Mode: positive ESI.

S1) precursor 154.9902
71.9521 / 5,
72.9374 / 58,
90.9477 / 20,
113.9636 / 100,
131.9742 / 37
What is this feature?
Likely inorganic or metal-containing ion. Confidence 0.80. RT = 3.0 min

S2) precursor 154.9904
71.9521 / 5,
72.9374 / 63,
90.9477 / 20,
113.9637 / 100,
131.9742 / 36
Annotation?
Likely inorganic or metal-containing ion. Confidence 0.80. RT = 2.8 min

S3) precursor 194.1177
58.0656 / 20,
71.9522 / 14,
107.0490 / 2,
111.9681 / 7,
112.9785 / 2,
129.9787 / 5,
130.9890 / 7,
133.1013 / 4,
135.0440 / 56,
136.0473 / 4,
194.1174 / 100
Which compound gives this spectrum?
C11H16NO2+; most likely C11H16NO2 as [M]+. No structure assigned. Confidence 0.81. RT = 2.8 min.
Fragment ions: m/z 194.1174 C11H16NO2+ precursor | m/z 135.0440 C8H7O2+ (C3H9N lost) | m/z 133.1013 C10H13+ (CH3NO2 lost) | m/z 58.0656 C3H8N+ (C8H8O2 lost)
Ranked candidates for C11H16NO2 [M]+: (4-carboxyphenyl)methyl-trimethylazanium, C[N+](C)(C)Cc1ccc(C(=O)O)cc1: 48% | (3-carboxyphenyl)methyl-trimethylazanium, C[N+](C)(C)Cc1cccc(C(=O)O)c1: 3% | something else: 49%

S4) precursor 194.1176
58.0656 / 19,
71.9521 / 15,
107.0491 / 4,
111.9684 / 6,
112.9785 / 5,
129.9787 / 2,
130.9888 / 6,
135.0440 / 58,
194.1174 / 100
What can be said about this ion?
C11H16NO2+; most likely C11H16NO2 as [M]+. No structure assigned. Confidence 0.81. RT = 3.0 min.
Fragment ions: m/z 194.1174 C11H16NO2+ precursor | m/z 135.0440 C8H7O2+ (C3H9N lost) | m/z 107.0491 C7H7O+ (C4H9NO lost) | m/z 58.0656 C3H8N+ (C8H8O2 lost)
Ranked candidates for C11H16NO2 [M]+: (4-carboxyphenyl)methyl-trimethylazanium, C[N+](C)(C)Cc1ccc(C(=O)O)cc1: 48% | (3-carboxyphenyl)methyl-trimethylazanium, C[N+](C)(C)Cc1cccc(C(=O)O)c1: 3% | something else: 49%

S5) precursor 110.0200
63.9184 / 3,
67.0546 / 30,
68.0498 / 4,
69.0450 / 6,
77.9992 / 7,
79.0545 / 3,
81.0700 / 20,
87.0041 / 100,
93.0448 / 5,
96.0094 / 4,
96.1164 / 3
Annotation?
Likely magnesium adduct ion: MgC2H4N3O+. This scan alone may not settle the call. Confidence 0.90. RT = 3.8 min

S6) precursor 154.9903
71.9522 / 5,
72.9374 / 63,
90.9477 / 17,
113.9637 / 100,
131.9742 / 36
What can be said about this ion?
Likely inorganic or metal-containing ion. Confidence 0.80. RT = 3.2 min

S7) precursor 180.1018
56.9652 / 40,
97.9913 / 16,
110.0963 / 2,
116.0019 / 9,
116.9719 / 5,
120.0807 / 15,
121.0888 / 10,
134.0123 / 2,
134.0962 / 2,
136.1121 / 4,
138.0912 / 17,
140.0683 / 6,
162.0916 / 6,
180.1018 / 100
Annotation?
Composition C10H14NO2+; not identified further. RT = 3.7 min

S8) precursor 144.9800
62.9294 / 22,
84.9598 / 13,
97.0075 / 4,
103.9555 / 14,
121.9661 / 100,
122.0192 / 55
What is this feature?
Likely inorganic or metal-containing ion. Confidence 0.80. RT = 3.7 min

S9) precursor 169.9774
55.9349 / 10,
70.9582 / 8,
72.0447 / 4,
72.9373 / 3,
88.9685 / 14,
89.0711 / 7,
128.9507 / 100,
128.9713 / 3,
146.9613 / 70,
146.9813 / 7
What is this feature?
Likely inorganic or metal-containing ion. Confidence 0.80. RT = 3.1 min

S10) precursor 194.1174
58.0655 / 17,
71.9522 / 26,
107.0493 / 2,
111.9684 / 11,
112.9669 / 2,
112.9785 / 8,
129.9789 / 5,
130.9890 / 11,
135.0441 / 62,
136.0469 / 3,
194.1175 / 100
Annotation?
C11H16NO2+; most likely C11H16NO2 as [M]+. No structure assigned. Confidence 0.81. RT = 3.3 min.
Fragment ions: m/z 194.1175 C11H16NO2+ precursor | m/z 135.0441 C8H7O2+ (C3H9N lost) | m/z 58.0655 C3H8N+ (C8H8O2 lost)
Ranked candidates for C11H16NO2 [M]+: (4-carboxyphenyl)methyl-trimethylazanium, C[N+](C)(C)Cc1ccc(C(=O)O)cc1: 48% | (3-carboxyphenyl)methyl-trimethylazanium, C[N+](C)(C)Cc1cccc(C(=O)O)c1: 3% | something else: 49%

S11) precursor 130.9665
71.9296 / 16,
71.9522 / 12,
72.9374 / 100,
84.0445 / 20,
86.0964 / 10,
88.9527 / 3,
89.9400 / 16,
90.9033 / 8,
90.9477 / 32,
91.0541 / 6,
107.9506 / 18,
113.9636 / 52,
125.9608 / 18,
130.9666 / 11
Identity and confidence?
Likely inorganic or metal-containing ion. Confidence 0.80. RT = 2.4 min

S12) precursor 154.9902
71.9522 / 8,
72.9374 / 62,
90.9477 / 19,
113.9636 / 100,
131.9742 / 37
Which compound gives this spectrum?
Likely inorganic or metal-containing ion. Confidence 0.80. RT = 3.8 min

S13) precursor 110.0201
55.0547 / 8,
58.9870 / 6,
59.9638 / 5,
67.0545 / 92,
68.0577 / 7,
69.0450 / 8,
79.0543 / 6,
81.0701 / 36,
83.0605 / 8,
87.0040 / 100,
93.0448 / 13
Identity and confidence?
Likely magnesium adduct ion: MgC2H4N3O+. This scan alone may not settle the call. Confidence 0.90. RT = 3.0 min

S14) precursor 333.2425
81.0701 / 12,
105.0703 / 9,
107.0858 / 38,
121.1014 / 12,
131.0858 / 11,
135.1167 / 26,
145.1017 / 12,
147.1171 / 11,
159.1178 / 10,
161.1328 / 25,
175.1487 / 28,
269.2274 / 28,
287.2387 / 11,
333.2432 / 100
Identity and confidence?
C21H33O3+; most likely C21H32O3 as [M+H]+. No structure assigned. Confidence 0.73. RT = 3.5 min.
Fragment ions: m/z 333.2432 C21H33O3+ precursor | m/z 175.1487 C13H19+ (C8H14O3 lost) | m/z 161.1328 C12H17+ (C9H16O3 lost) | m/z 147.1171 C11H15+ (C10H18O3 lost) | m/z 145.1017 C11H13+ (C10H20O3 lost) | m/z 135.1167 C10H15+ (C11H18O3 lost) | m/z 131.0858 C10H11+ | m/z 121.1014 C9H13+ | m/z 107.0858 C8H11+ | m/z 105.0703 C8H9+ | m/z 81.0701 C6H9+

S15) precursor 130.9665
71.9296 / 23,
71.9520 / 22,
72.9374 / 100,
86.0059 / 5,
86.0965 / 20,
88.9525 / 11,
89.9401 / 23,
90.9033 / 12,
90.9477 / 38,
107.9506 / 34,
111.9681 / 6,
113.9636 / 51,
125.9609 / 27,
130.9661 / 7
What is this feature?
Likely inorganic or metal-containing ion. Confidence 0.80. RT = 3.1 min

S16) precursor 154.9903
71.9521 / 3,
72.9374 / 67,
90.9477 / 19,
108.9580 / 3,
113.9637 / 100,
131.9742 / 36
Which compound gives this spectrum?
Likely inorganic or metal-containing ion. Confidence 0.80. RT = 2.4 min

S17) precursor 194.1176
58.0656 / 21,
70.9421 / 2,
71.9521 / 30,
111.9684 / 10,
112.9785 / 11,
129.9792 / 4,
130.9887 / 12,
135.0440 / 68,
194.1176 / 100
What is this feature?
C11H16NO2+; most likely C11H16NO2 as [M]+. No structure assigned. Confidence 0.81. RT = 3.5 min.
Fragment ions: m/z 194.1176 C11H16NO2+ precursor | m/z 135.0440 C8H7O2+ (C3H9N lost) | m/z 58.0656 C3H8N+ (C8H8O2 lost)
Ranked candidates for C11H16NO2 [M]+: (4-carboxyphenyl)methyl-trimethylazanium, C[N+](C)(C)Cc1ccc(C(=O)O)cc1: 48% | (3-carboxyphenyl)methyl-trimethylazanium, C[N+](C)(C)Cc1cccc(C(=O)O)c1: 3% | something else: 49%

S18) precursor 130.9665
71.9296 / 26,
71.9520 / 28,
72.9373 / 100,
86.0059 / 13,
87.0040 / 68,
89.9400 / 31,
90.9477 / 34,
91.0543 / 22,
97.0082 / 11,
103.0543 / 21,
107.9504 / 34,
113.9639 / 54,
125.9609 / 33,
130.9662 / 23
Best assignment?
Likely inorganic or metal-containing ion. Confidence 0.80. RT = 3.8 min

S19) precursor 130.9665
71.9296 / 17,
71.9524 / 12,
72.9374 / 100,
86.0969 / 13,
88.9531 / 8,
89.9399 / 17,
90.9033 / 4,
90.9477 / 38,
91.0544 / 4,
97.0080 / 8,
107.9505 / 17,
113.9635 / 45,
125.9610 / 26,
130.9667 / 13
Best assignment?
Likely inorganic or metal-containing ion. Confidence 0.80. RT = 2.6 min

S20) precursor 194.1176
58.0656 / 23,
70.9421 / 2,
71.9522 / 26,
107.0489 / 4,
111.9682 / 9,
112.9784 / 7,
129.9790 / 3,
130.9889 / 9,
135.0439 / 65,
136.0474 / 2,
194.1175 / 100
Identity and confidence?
C11H16NO2+; most likely C11H16NO2 as [M]+. No structure assigned. Confidence 0.81. RT = 3.8 min.
Fragment ions: m/z 194.1175 C11H16NO2+ precursor | m/z 135.0439 C8H7O2+ (C3H9N lost) | m/z 107.0489 C7H7O+ (C4H9NO lost) | m/z 58.0656 C3H8N+ (C8H8O2 lost)
Ranked candidates for C11H16NO2 [M]+: (4-carboxyphenyl)methyl-trimethylazanium, C[N+](C)(C)Cc1ccc(C(=O)O)cc1: 48% | (3-carboxyphenyl)methyl-trimethylazanium, C[N+](C)(C)Cc1cccc(C(=O)O)c1: 3% | something else: 49%

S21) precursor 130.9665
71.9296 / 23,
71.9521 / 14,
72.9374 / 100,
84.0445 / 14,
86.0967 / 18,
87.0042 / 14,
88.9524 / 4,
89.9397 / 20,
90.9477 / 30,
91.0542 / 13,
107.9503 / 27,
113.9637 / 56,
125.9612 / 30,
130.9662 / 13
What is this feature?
Likely inorganic or metal-containing ion. Confidence 0.80. RT = 2.8 min

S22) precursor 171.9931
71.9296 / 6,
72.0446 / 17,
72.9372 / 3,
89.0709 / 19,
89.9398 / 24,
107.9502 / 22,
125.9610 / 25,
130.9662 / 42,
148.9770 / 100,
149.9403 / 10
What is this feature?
Likely inorganic or metal-containing ion. Confidence 0.80. RT = 2.5 min

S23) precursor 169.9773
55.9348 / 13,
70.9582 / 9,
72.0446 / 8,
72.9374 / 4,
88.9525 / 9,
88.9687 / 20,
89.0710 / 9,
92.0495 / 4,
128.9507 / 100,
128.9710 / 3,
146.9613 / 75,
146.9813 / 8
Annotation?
Likely inorganic or metal-containing ion. Confidence 0.80. RT = 3.3 min

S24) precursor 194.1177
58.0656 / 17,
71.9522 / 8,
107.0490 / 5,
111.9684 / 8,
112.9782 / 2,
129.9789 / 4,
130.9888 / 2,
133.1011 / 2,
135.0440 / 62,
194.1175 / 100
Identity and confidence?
C11H16NO2+; most likely C11H16NO2 as [M]+. No structure assigned. This scan alone may not settle the call. Confidence 0.76. RT = 2.4 min.
Fragment ions: m/z 194.1175 C11H16NO2+ precursor | m/z 135.0440 C8H7O2+ (C3H9N lost) | m/z 107.0490 C7H7O+ (C4H9NO lost) | m/z 58.0656 C3H8N+ (C8H8O2 lost)
Ranked candidates for C11H16NO2 [M]+: (4-carboxyphenyl)methyl-trimethylazanium, C[N+](C)(C)Cc1ccc(C(=O)O)cc1: 43% | (3-carboxyphenyl)methyl-trimethylazanium, C[N+](C)(C)Cc1cccc(C(=O)O)c1: 3% | something else: 54%

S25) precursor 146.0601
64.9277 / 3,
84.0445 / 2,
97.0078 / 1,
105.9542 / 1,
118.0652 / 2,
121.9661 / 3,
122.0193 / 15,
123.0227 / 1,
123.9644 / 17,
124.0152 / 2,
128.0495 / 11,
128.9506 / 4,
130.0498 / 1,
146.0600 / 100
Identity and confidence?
Composition C9H8NO+; not identified further. RT = 2.4 min

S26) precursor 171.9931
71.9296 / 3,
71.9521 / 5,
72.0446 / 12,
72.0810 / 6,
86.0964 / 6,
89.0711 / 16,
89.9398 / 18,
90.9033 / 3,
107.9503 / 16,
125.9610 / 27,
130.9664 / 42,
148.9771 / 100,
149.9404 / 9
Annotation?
Likely inorganic or metal-containing ion. Confidence 0.80. RT = 2.2 min

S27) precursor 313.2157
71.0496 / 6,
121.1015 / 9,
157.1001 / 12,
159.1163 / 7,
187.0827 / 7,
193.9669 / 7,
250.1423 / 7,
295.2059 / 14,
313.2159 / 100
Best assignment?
Tentatively dydrogesterone, CC(=O)C1CCC2C3C=CC4=CC(=O)CCC4(C)C3CCC12C (C21H28O2, [M+H]+). Class: Steroids and steroid derivatives. Confidence 0.55. RT = 3.4 min.
Fragment ions: m/z 313.2159 C21H29O2+ precursor | m/z 295.2059 C21H27O+ (H2O lost) | m/z 159.1163 C12H15+ (C9H14O2 lost) | m/z 121.1015 C9H13+ (C12H16O2 lost) | m/z 71.0496 C4H7O+
Ranked candidates: dydrogesterone, CC(=O)C1CCC2C3C=CC4=CC(=O)CCC4(C)C3CCC12C as [M+H]+: 55% | CC12CCC(O)CC1=CCC1C2CCC2(C)C1CC1CC(=O)OC12 as [M+H-H2O]+: 5% | C=CC12CCC(=C)C(O)=C1CCC1C3CCC(=O)C3(C)CCC12 as [M+H]+: 4% | something else: 36%

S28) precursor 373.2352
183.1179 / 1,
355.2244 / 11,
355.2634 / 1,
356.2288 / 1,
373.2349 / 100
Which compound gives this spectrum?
C21H34NaO4+; most likely C21H34O4 as [M+Na]+. No structure assigned. Confidence 0.79. RT = 3.8 min.
Fragment ions: m/z 373.2349 C21H34NaO4+ precursor | m/z 355.2244 C21H32NaO3+ (H2O lost)

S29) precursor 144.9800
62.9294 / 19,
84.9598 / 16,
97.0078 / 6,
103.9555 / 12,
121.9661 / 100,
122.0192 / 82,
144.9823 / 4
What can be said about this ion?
Likely inorganic or metal-containing ion. Confidence 0.80. RT = 3.1 min

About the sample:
Organism: Rattus
Instrument: Q Exactive
Preparation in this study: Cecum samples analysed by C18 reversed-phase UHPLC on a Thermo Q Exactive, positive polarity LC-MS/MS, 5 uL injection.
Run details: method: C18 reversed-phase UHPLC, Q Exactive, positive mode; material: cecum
Data set: SEED - Rat Cecum
